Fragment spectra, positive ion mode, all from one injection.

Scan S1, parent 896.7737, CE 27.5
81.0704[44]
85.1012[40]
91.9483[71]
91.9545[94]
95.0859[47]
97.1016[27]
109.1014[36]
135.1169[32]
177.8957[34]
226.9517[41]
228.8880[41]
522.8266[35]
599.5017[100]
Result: Tentative composition C57H102NO6+. The spectrum may be mixed. RT 1351 s.

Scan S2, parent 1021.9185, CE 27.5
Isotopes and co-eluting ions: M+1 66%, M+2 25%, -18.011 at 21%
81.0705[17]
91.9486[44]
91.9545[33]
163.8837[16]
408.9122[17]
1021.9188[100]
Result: Composition C65H122NaO6+; not identified further. This ion alone may not settle the call. RT 1352 s.

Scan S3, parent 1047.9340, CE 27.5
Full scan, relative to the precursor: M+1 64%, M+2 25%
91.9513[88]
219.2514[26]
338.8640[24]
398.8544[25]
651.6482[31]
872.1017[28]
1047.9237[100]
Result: Tentative composition C67H124NaO6+. This ion alone may not settle the call. Much of the strong signal is not assigned to this ion. RT 1352 s.

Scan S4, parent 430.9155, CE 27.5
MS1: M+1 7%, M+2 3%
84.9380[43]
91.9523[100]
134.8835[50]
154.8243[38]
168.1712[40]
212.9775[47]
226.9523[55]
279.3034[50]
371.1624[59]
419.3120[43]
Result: Likely inorganic or metal-containing ion. RT 1352 s.

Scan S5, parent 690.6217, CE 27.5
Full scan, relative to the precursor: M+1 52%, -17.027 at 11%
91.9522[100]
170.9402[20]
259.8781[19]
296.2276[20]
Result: Likely inorganic or metal-containing ion. RT 1354 s.

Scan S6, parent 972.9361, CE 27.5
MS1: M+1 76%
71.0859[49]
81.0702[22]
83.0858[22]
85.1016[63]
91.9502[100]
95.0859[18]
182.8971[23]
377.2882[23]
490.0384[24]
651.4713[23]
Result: Small ions: 85.1016 C6H13+, 83.0858 C6H11+, 71.0859 C5H11+. No formula scored well. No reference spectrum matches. RT 1354 s.

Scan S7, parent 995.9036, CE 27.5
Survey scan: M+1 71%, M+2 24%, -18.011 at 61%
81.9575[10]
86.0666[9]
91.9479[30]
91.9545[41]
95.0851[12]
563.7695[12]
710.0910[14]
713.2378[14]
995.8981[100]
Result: Tentative composition C63H120NaO6+. This ion alone may not settle the call. RT 1354 s.

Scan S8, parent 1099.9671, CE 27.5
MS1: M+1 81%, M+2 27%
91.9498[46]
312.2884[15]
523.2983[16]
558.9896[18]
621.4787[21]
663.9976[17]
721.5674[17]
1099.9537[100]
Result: Composition C71H128NaO6+; not identified further. This ion alone may not settle the call. Much of the strong signal is not assigned to this ion. RT 1354 s.

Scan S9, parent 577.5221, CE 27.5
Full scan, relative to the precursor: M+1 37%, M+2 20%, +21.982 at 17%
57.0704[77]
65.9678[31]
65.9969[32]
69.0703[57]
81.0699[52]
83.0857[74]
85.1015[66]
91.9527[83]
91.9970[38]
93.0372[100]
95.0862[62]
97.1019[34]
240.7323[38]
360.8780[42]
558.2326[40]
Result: Composition C37H69O4+; not identified further. Likely class: Glycerolipids. This scan alone may not settle the call. RT 1354 s.

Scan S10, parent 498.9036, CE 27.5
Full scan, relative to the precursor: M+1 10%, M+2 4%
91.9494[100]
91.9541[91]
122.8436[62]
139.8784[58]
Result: Likely inorganic or metal-containing ion. RT 1354 s.

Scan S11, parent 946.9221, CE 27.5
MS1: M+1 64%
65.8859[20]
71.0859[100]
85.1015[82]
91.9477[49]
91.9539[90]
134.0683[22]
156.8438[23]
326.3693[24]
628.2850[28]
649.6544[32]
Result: Tentative composition C61H120NO5+. This ion alone may not settle the call. Much of the strong signal is not assigned to this ion. RT 1356 s.

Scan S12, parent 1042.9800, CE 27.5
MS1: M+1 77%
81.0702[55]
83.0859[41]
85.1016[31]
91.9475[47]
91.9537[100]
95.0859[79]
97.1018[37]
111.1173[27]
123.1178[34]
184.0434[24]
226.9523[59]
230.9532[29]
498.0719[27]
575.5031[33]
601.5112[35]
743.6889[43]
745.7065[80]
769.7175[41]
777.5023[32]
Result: Tentative composition C67H128NO6+. This scan alone may not settle the call. RT 1356 s.

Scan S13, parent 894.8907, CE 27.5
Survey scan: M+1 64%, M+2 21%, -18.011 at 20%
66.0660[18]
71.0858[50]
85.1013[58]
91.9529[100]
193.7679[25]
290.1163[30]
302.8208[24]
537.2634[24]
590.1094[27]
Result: Small ions: 85.1013 C6H13+, 71.0858 C5H11+. No formula scored well. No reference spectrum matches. RT 1356 s.

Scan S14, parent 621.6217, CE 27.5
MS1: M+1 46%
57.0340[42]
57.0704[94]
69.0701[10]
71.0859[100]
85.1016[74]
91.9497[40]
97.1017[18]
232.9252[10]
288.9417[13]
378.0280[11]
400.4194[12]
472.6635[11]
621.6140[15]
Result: Small ions: 85.1016 C6H13+, 71.0859 C5H11+, 57.0704 C4H9+. Ranked ion formulas (unconfirmed): C41H81O3+, score 0.21. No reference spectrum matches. RT 1358 s.

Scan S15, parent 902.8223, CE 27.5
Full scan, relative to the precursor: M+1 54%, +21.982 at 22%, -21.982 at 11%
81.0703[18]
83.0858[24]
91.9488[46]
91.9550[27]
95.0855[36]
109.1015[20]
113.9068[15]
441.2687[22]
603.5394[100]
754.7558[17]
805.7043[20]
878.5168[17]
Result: Ion C57H108NO6+, likely [M+NH4]+ of C57H104O6; structure open. Likely class: Glycerolipids. This scan alone may not settle the call. RT 1358 s.

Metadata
Source: Mus musculus
Acquired on: Thermo Q Exactive Orbitrap
This injection: medium: control diet; material: blood plasma; treatment: dimethyl fumarate; diet: ctrl; chromatography: Reversed phase; Thermo Acclaim C30 (150 x 2.1mm,3um); sample source: Plasma
Study: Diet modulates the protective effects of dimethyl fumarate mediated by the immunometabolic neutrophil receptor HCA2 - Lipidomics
